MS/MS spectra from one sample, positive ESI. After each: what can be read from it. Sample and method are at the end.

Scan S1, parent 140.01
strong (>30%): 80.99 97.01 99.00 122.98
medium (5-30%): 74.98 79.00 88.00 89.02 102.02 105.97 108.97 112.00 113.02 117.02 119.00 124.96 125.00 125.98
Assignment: Best ion formula, uncertain: C2H7NO4P+. RT = 498 s

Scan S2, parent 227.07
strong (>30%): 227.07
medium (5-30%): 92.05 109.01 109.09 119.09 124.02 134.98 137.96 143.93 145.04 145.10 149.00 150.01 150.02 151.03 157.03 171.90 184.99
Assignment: Tentatively N-phenyl-1,3-benzothiazol-2-amine, c1ccc(Nc2nc3ccccc3s2)cc1 (C13H10N2S, [M+H]+). RT = 214 s

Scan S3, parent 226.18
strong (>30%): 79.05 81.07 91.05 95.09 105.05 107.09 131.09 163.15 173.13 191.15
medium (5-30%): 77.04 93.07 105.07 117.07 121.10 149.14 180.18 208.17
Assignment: The ion is C13H24NO2+. Estimated probability 1.00. RT = 286 s

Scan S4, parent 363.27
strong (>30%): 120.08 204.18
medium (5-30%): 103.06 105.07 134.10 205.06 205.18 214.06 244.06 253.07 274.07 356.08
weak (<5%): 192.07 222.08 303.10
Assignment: Ion C21H35N2O3+, likely [M+H]+ of C21H34N2O3; structure open. Likely class: Carboxylic acids and derivatives. A better scan would help confirm this. Estimated probability 0.87. RT = 170 s.
Structure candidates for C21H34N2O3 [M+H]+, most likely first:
- 10% CCCCCCNC(Cc1ccccc1)C(=O)NC(CC(C)C)C(=O)O (in silico)
- 90% not listed

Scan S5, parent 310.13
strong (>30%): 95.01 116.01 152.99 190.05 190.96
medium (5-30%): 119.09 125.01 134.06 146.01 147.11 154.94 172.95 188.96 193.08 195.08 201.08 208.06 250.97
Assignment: Best ion formula, uncertain: C15H20NO6+. Another ion of the same compound would help confirm this. RT = 151 s

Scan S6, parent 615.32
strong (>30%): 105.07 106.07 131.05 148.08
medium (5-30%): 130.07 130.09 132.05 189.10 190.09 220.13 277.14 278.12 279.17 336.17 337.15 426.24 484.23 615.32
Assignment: Best ion formula, uncertain: C32H48NaO10+. Another ion of the same compound would help confirm this. RT = 185 s

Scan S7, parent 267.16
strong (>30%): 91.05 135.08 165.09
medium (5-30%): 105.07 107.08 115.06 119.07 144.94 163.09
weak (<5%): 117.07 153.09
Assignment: Ion C15H23O4+, likely [M+H]+ of C15H22O4; structure open. Estimated probability 0.82. RT = 175 s

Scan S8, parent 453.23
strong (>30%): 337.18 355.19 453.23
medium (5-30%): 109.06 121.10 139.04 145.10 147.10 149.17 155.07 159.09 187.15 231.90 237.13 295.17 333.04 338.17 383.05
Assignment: Best ion formula, uncertain: C27H33O6+. A better scan would help confirm this. RT = 236 s

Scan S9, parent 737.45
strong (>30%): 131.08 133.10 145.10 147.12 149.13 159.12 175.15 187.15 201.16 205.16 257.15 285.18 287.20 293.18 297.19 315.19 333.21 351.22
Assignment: Best ion formula, uncertain: C40H65O12+. Estimated probability 0.53. RT = 149 s

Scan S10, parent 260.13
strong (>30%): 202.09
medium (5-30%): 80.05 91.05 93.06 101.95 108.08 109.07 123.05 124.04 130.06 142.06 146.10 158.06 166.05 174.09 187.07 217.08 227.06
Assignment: Best ion formula, uncertain: C15H18NO3+. Estimated probability 0.55. RT = 196 s

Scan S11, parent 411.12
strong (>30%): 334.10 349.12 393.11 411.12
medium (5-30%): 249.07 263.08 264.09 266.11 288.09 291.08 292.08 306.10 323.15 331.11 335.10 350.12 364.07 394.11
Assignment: Ion C21H19N2O7+, likely [M+H]+ of C21H18N2O7; structure open. Likely class: Camptothecins. Estimated probability 0.70. RT = 155 s.
Structure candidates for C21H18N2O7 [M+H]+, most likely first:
- 18% CCC(O)(C(=O)O)c1cc2n(c(=O)c1CO)Cc1cc3cc4c(cc3nc1-2)OCO4
- 82% not listed

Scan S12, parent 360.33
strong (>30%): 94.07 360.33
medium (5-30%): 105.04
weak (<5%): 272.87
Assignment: Best ion formula, uncertain: C24H42NO+. Estimated probability 0.60. RT = 323 s.
Structure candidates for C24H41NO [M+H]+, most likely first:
- 39% N-phenyloctadecanamide, CCCCCCCCCCCCCCCCCC(=O)Nc1ccccc1
- 5% N-(4-ethylphenyl)hexadecanamide, CCCCCCCCCCCCCCCC(=O)Nc1ccc(CC)cc1
- 56% not listed

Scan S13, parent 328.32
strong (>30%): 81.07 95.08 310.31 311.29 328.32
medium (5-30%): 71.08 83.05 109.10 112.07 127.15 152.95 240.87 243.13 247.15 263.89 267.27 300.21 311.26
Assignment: Tentatively NAE 18:0, CCCCCCCCCCCCCCCCCC(=O)NCCO or a related isomer (C20H41NO2, [M+H]+). Estimated probability 0.56. RT = 284 s.
Structure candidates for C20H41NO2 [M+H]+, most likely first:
- 26% NAE 18:0, CCCCCCCCCCCCCCCCCC(=O)NCCO
- 74% not listed

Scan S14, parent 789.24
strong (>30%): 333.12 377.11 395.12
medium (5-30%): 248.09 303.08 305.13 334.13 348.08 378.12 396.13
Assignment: Best ion formula, uncertain: C42H37N4O12+. Another ion of the same compound would help confirm this. Estimated probability 0.82. RT = 165 s

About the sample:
Instrument: Maxis II HD Bruker q-TOF
Run type: standard
Study: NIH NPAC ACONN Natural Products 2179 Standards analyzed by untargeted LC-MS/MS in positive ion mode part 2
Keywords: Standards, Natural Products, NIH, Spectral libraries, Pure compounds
